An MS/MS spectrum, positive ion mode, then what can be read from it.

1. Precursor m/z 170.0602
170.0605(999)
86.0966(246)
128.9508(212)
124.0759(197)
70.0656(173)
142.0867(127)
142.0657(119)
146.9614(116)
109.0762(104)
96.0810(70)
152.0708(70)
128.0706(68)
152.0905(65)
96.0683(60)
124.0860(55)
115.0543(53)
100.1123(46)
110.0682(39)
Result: Ion formula C11H8NO+; adduct and structure open. This scan alone may not settle the call. Retention time: 126 s.

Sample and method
Species: Bacteroides thetaiotaomicron
Instrument: Q Exactive
Study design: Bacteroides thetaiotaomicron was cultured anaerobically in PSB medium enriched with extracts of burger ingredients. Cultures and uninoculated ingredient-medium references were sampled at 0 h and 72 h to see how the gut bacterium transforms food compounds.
This injection: extract: C18 SPE, methanol-water (1:1); method: C18 reverse phase, positive mode, Q Exactive; time: 0 h; treatment: Beef extract; strain: VPI-5482; medium: PSB
Study: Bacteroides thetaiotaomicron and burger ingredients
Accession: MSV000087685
